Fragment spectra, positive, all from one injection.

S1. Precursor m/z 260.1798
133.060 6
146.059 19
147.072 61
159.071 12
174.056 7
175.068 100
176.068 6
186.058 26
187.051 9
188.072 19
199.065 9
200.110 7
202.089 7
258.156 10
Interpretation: Probably not a sample metabolite as such: calcium adduct ion, CaC11H28N2O2+. (p = 0.64). RT 4.5 min.

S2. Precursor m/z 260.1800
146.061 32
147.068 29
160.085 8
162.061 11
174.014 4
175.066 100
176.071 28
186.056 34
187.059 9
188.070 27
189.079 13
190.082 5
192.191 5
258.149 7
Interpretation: Probably not a sample metabolite as such: calcium adduct ion, CaC11H28N2O2+. (p = 0.64). RT 4.4 min.

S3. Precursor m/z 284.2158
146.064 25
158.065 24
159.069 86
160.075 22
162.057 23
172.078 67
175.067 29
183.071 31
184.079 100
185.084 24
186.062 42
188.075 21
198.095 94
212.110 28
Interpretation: Probably not a sample metabolite as such: calcium adduct ion, CaC14H32N2O+. (p = 0.91). RT 4.3 min.

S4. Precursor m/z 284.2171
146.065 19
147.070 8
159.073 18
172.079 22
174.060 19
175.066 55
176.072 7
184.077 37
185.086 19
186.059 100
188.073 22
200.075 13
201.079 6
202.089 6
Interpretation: Probably not a sample metabolite as such: calcium adduct ion, CaC14H32N2O+. This scan alone may not settle the call. (p = 0.79). RT 4.7 min.

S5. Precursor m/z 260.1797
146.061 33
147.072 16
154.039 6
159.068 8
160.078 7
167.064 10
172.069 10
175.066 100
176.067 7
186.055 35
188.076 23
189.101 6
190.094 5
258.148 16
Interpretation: Probably not a sample metabolite as such: calcium adduct ion, CaC11H28N2O2+. (p = 0.64). RT 4.8 min.

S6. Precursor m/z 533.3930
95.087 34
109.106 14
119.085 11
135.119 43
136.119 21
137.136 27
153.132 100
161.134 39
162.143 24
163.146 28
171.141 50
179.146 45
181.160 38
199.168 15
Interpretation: Tentative composition C31H53N2O5+. Much of the strong signal is not assigned to this ion. RT 5.4 min.

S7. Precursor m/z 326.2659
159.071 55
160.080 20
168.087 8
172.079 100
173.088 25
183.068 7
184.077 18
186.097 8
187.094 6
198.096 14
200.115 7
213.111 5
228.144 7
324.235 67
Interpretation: Probably not a sample metabolite as such: calcium adduct ion, CaC17H38N2O+. (p = 0.68). RT 5.2 min.

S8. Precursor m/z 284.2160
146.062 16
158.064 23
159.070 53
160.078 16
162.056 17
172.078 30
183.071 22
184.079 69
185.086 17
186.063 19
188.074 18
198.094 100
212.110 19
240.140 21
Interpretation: Probably not a sample metabolite as such: calcium adduct ion, CaC14H32N2O+. (p = 0.91). RT 4.4 min.

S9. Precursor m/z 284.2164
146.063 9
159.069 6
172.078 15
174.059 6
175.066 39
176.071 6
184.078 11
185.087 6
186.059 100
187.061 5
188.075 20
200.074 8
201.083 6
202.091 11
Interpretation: Probably not a sample metabolite as such: calcium adduct ion, CaC14H32N2O+. (p = 0.84). RT 4.7 min.

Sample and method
Sample origin: Pseudomonas aeruginosa
Mass spectrometer: microTOF LC
Study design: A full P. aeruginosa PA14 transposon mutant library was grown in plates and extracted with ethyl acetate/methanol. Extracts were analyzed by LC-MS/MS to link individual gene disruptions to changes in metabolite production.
Strain: PA14
Extract: ethyl acetate/methanol
Genotype: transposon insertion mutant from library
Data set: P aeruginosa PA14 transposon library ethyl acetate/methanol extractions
Tags: proteomics
